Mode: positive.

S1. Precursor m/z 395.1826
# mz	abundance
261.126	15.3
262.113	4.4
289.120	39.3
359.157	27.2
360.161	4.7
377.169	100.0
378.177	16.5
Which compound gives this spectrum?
Neutral losses: H2O to 377.169, 2 H2O to 359.157. No formula scored well. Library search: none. It comes off at 6.3 min.

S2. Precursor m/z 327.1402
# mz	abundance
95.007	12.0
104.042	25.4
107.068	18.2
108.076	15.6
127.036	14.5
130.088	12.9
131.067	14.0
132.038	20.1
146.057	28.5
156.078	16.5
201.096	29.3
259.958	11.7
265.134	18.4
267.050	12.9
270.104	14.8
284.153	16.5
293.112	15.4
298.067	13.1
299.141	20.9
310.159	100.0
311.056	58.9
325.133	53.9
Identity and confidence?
Neutral losses: CO to 299.141. Small ions: 107.068 C4H11O3+. No formula scored well. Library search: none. It comes off at 5.1 min.

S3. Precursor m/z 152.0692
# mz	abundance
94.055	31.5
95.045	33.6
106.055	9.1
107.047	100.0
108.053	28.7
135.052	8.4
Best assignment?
Neutral losses: CH3NO to 107.047. Tentative composition C8H10NO2+. This scan alone may not settle the call. Confidence 0.86. It comes off at 6.0 min.

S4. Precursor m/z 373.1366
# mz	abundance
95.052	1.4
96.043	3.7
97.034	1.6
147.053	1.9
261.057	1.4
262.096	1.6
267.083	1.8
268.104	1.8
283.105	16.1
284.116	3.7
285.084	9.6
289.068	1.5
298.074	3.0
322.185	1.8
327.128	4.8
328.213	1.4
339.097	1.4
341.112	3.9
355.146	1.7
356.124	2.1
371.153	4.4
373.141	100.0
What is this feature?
Neutral losses: CH4O to 341.112, CH2O2 to 327.128. No formula scored well. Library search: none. It comes off at 6.1 min.

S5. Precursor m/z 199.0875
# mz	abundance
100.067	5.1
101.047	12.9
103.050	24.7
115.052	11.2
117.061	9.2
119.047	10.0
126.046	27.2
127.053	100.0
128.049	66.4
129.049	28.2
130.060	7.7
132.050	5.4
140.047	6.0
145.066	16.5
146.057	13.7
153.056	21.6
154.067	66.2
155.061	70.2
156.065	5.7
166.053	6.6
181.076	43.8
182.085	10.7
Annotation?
Neutral losses: H2O to 181.076. Assigned ions: 181.076 C12H9N2+, 155.061 C10H7N2+, 128.049 C9H6N+, 127.053 C10H7+. C12H11N2O+; most likely C12H10N2O as [M+H]+. No structure assigned. Confidence 0.85. It comes off at 6.3 min.

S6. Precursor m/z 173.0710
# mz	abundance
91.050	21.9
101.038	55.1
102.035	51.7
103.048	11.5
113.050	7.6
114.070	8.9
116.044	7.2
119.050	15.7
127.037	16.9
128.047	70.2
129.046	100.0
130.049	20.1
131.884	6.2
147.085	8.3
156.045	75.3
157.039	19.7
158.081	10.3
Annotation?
Assigned ions: 156.045 C10H6NO+, 129.046 C8H5N2+, 128.047 C9H6N+, 101.038 C8H5+. C10H9N2O+; most likely C10H8N2O as [M+H]+. No structure assigned. Confidence 0.88. It comes off at 5.9 min.

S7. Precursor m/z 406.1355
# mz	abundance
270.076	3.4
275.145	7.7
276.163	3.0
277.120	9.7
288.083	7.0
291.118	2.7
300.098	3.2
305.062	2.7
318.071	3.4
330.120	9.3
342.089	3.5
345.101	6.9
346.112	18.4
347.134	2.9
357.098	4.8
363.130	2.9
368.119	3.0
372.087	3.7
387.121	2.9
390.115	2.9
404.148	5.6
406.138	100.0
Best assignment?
Neutral losses: HNCO to 363.130, C2H4O2 to 346.112. No formula scored well. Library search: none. It comes off at 6.9 min.

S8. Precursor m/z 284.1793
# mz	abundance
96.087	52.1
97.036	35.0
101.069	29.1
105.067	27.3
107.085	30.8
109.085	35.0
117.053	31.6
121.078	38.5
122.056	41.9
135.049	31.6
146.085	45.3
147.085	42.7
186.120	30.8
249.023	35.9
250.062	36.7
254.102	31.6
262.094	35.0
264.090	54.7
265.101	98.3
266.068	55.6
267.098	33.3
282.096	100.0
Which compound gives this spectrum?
Small ions: 117.053 C5H9O3+, 101.069 C4H9N2O+. No formula scored well. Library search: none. It comes off at 5.6 min.

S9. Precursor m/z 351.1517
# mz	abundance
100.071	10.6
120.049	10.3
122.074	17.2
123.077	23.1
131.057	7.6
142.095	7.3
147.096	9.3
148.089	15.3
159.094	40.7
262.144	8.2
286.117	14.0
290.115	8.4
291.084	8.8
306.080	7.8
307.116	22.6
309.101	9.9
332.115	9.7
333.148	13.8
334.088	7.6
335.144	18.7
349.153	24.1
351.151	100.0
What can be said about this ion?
Neutral losses: C3H6 to 309.101. No formula scored well. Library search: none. It comes off at 5.8 min.

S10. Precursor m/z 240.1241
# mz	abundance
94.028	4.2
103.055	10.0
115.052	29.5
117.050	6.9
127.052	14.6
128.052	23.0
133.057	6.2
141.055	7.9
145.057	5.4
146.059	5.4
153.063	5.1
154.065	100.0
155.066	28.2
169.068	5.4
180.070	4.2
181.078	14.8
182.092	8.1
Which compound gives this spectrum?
Tentative formulas, best first: C12H18NO4+ (score 0.24, explains 47%). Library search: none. It comes off at 6.6 min.

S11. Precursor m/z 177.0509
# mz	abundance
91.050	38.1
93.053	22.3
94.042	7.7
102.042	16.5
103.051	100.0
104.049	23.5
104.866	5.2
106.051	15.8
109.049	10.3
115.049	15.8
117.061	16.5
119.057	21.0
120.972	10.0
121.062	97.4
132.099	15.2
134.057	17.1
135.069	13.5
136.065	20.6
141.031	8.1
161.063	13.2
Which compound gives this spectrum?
Neutral losses: C2H2O3 to 103.051, C3H2O3 to 91.050. Small ions: 93.053 C3H9O3+. No formula scored well. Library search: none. It comes off at 6.3 min.

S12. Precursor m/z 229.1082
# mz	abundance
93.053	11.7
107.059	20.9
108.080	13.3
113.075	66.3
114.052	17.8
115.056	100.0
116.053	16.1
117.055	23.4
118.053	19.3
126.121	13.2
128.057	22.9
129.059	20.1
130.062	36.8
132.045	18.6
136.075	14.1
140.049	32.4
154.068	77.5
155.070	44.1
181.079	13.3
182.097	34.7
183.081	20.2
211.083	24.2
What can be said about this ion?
The ion at 115.056 would be the monomer if this is a proton-bound dimer. Small ions: 93.053 C3H9O3+. No formula scored well. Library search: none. It comes off at 6.0 min.

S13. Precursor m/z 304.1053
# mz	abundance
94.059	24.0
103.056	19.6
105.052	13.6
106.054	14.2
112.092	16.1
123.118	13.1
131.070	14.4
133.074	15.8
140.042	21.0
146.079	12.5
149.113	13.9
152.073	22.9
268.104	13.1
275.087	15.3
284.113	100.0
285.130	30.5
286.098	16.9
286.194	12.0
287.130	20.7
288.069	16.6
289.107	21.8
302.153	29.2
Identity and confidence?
Small ions: 146.079 C6H12NO3+, 105.052 C4H9O3+. No formula scored well. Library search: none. It comes off at 6.6 min.

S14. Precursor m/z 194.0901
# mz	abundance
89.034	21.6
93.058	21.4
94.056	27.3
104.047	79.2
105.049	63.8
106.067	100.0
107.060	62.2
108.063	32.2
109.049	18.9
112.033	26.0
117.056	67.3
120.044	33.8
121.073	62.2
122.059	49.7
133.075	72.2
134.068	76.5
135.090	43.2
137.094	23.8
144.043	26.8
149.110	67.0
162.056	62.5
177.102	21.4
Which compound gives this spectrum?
Neutral losses: C2H4O2 to 134.068. No formula scored well. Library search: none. It comes off at 6.6 min.

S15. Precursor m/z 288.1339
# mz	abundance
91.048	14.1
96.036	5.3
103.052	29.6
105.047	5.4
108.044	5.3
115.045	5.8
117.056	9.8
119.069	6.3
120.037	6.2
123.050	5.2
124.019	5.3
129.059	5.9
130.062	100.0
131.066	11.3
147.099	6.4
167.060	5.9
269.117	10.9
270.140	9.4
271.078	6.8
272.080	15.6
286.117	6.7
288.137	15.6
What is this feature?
Tentative formulas, best first: C15H18N3O3+ (score 0.69, explains 62%). The first would be C15H17N3O3 as [M+H]+. Under C15H18N3O3+: fragments: 167.060 C11H7N2+, 119.069 C5H11O3+, 103.052 C3H7N2O2+, 91.048 C2H7N2O2+. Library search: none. It comes off at 6.8 min.

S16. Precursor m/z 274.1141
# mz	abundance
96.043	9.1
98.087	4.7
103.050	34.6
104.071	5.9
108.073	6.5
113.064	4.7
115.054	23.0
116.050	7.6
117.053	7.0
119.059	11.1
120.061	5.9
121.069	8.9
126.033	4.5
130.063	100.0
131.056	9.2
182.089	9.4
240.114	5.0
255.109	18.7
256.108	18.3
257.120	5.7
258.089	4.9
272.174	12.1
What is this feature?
Small ions: 117.053 C5H9O3+, 104.071 C4H10NO2+. No formula scored well. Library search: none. It comes off at 6.2 min.

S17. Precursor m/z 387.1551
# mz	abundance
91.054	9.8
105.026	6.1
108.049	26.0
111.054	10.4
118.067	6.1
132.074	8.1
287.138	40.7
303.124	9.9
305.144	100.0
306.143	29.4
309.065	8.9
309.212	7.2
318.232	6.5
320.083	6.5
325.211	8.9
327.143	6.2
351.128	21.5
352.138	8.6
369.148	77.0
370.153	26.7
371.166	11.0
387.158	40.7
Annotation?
Ion formula C24H20N4Na+; adduct and structure open. This ion alone may not settle the call. It comes off at 7.0 min.

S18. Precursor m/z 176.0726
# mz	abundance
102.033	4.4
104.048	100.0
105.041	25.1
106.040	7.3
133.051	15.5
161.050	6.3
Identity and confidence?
Fragment formulas: 104.048 C7H6N+, 102.033 C7H4N+. C10H10NO2+; most likely C10H9NO2 as [M+H]+. No structure assigned. Confidence 0.73. It comes off at 5.7 min.

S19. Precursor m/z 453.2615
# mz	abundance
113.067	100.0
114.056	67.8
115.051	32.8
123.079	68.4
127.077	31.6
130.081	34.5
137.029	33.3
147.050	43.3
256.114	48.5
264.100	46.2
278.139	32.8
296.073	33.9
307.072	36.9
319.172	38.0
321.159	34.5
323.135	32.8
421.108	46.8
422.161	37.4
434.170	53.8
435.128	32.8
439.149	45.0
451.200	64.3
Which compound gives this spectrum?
Small ions: 127.077 C7H11O2+, 114.056 C5H8NO2+. No formula scored well. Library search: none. It comes off at 6.1 min.

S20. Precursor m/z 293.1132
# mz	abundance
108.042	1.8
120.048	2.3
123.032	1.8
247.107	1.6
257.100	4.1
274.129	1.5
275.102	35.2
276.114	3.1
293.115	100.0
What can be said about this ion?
Neutral losses: H2O to 275.102. Main product ions: 275.102 C14H15N2O4+, 247.107 C13H15N2O3+. Tentative composition C14H17N2O5+. Confidence 0.67. It comes off at 6.8 min.
Ranked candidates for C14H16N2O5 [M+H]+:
- COc1cc2nc(CCC(=O)O)c(=O)n(C)c2cc1OC 14%
- none of these 86%

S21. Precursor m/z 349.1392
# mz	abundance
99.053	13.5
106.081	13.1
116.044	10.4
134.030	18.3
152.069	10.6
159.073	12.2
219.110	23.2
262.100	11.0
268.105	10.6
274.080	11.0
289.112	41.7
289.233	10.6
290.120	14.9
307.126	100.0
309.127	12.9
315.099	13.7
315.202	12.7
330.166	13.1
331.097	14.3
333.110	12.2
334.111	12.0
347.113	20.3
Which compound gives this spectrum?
Neutral losses: C2H2O to 307.126. No formula scored well. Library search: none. It comes off at 5.7 min.

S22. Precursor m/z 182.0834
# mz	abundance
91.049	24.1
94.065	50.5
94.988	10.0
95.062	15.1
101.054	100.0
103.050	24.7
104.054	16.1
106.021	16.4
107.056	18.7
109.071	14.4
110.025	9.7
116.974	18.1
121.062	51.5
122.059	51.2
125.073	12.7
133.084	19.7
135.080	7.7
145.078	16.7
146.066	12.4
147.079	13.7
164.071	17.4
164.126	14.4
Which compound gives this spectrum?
Neutral losses: H2O to 164.071. Small ions: 94.065 C6H8N+. No formula scored well. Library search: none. It comes off at 5.3 min.

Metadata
Source: Bacteria (unidentified marine isolate)
Acquired on: micrOTOF-Q II
Extract: ethyl acetate
Method: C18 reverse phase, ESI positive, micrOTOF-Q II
Material: bacterial culture extract
Medium: A1 liquid medium
Insecticidal activity class: C
Project: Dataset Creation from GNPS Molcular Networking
